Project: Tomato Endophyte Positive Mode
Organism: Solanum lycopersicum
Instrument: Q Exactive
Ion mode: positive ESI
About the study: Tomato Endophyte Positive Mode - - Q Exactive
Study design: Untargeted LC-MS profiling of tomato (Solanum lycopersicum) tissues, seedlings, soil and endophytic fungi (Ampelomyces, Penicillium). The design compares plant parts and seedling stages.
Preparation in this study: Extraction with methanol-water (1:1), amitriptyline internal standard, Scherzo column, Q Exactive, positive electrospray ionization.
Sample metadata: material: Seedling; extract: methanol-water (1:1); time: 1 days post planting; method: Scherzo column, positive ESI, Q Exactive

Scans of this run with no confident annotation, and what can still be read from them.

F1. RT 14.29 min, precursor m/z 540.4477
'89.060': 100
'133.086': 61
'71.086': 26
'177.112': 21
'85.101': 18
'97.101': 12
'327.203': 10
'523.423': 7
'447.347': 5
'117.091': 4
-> Tentatively CCCCCCCCCCCCCCOCCOCCOCCOCCOCCOCCOCCO or a related isomer (C28H58O8, [M+NH4]+). Confidence 0.57.
Fragment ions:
  m/z 523.423 C28H59O8+
  m/z 327.203 C14H31O8+
  m/z 117.091 C6H13O2+
  m/z 97.101 C7H13+
  m/z 85.101 C6H13+
  m/z 71.086 C5H11+
Structure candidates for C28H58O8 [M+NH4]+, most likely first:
  0.57 CCCCCCCCCCCCCCOCCOCCOCCOCCOCCOCCOCCO
  0.43 something else

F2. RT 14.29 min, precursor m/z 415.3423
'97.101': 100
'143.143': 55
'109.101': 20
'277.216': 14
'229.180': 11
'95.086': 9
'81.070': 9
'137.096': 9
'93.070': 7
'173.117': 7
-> Formula candidates: C24H47O5+ (score 0.64, explains 88%). Top candidate: [M+H]+ of C24H46O5. Under C24H47O5+: main product ions: 229.180 C13H25O3+, 173.117 C9H17O3+, 143.143 C9H19O+, 137.096 C9H13O+, 109.101 C8H13+, 97.101 C7H13+, 95.086 C7H11+, 93.070 C7H9+, 81.070 C6H9+.

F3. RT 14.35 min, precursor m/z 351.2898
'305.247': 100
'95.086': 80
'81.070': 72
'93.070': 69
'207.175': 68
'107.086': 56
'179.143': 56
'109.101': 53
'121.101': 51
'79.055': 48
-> Low-mass fragments fit 121.101 C9H13+, 109.101 C8H13+, 107.086 C8H11+, 95.086 C7H11+, 93.070 C7H9+, 81.070 C6H9+, 79.055 C6H7+.

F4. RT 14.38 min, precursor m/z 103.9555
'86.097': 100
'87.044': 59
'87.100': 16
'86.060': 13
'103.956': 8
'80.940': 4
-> No confident match or formula.

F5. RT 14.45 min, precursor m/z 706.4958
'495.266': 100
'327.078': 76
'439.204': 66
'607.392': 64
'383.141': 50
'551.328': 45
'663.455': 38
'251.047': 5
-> Formula candidates: C44H69NO4P+ (score 0.11, explains 96%).

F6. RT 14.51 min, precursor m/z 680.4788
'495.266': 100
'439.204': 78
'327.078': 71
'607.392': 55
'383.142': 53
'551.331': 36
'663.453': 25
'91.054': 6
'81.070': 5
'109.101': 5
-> [M+NH4]+ of C42H63O4P, probably Tris(2,4-di-tert-butylphenyl)phosphate, CC(C)(C)c1ccc(OP(=O)(Oc2ccc(C(C)(C)C)cc2C(C)(C)C)Oc2ccc(C(C)(C)C)cc2C(C)(C)C)c(C(C)(C)C)c1. Confidence 0.82.
Fragment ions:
  m/z 663.453 C42H64O4P+
  m/z 607.392 C38H56O4P+
  m/z 551.331 C34H48O4P+
  m/z 495.266 C30H40O4P+
  m/z 439.204 C26H32O4P+
  m/z 383.142 C22H24O4P+
  m/z 327.078 C18H16O4P+
  m/z 109.101 C8H13+
  m/z 91.054 C7H7+
  m/z 81.070 C6H9+
Structure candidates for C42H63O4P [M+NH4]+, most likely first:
  0.82 Tris(2,4-di-tert-butylphenyl)phosphate, CC(C)(C)c1ccc(OP(=O)(Oc2ccc(C(C)(C)C)cc2C(C)(C)C)Oc2ccc(C(C)(C)C)cc2C(C)(C)C)c(C(C)(C)C)c1
  0.18 something else

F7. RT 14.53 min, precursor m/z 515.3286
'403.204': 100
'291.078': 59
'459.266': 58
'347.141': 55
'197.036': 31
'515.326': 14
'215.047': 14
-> Ion C31H48O4P+, likely [M+H]+ of C31H47O4P; structure open. Confidence 0.82.
Fragment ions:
  m/z 515.326 C31H48O4P+ (precursor)
  m/z 459.266 C27H40O4P+
  m/z 403.204 C23H32O4P+
  m/z 347.141 C19H24O4P+
  m/z 291.078 C15H16O4P+
  m/z 215.047 C9H12O4P+
  m/z 197.036 C9H10O3P+

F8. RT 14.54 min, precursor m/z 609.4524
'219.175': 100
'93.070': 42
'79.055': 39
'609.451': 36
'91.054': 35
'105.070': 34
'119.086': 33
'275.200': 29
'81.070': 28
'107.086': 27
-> Best ion formula, uncertain: C39H61O5+.
Fragment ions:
  m/z 609.451 C39H61O5+ (precursor)
  m/z 275.200 C18H27O2+
  m/z 219.175 C15H23O+
  m/z 119.086 C9H11+
  m/z 107.086 C8H11+
  m/z 105.070 C8H9+
  m/z 93.070 C7H9+
  m/z 91.054 C7H7+
  m/z 81.070 C6H9+
  m/z 79.055 C6H7+

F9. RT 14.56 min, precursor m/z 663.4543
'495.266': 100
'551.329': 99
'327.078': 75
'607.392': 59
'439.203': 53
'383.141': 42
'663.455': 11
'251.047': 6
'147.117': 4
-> Neutral losses: C4H8 to 607.392. Formula candidates: C42H64O4P+ (score 0.56, explains 92%). Top candidate: [M+H]+ of C42H63O4P. Under C42H64O4P+: assigned ions: 607.392 C38H56O4P+, 551.329 C34H48O4P+, 495.266 C30H40O4P+, 439.203 C26H32O4P+, 383.141 C22H24O4P+, 327.078 C18H16O4P+, 251.047 C12H12O4P+.

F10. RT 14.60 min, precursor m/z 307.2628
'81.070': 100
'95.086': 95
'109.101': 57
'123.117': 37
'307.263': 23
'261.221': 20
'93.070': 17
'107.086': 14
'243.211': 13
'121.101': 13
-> Ion C20H35O2+, likely [M+H]+ of C20H34O2; structure open. Confidence 0.97.
Fragment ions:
  m/z 307.263 C20H35O2+ (precursor)
  m/z 261.221 C18H29O+
  m/z 243.211 C18H27+
  m/z 123.117 C9H15+
  m/z 121.101 C9H13+
  m/z 109.101 C8H13+
  m/z 107.086 C8H11+
  m/z 95.086 C7H11+
  m/z 93.070 C7H9+
  m/z 81.070 C6H9+

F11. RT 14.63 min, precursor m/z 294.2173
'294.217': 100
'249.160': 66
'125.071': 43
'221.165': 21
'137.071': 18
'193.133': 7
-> Neutral losses: C2H7N to 249.160. Formula candidates: C16H28N3O2+ (score 0.80, explains 92%). Under C16H28N3O2+: peaks explained: 249.160 C14H21N2O2+, 221.165 C13H21N2O+, 193.133 C11H17N2O+, 137.071 C7H9N2O+, 125.071 C6H9N2O+.

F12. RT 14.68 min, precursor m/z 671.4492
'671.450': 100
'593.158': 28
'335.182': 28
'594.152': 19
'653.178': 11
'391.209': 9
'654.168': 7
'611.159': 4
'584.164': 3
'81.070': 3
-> Best ion formula, uncertain: C38H64NaO8+.

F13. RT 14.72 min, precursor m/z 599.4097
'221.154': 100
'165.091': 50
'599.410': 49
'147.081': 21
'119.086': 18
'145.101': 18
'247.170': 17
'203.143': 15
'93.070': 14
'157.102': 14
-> Best ion formula, uncertain: C40H55O4+. Confidence 0.81.
Fragment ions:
  m/z 599.410 C40H55O4+ (precursor)
  m/z 247.170 C16H23O2+
  m/z 221.154 C14H21O2+
  m/z 203.143 C14H19O+
  m/z 165.091 C10H13O2+
  m/z 157.102 C12H13+
  m/z 147.081 C10H11O+
  m/z 145.101 C11H13+
  m/z 119.086 C9H11+
  m/z 93.070 C7H9+

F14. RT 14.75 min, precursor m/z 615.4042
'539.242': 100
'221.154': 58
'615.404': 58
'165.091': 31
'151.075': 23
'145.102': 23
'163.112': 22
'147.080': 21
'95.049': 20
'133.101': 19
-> Low-mass fragments fit 163.112 C11H15O+, 145.102 C11H13+, 133.101 C10H13+, 95.049 C6H7O+.

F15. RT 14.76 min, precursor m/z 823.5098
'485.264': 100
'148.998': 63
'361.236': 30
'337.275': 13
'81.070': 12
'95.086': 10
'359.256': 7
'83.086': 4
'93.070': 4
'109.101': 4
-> Low-mass fragments fit 95.086 C7H11+, 81.070 C6H9+.
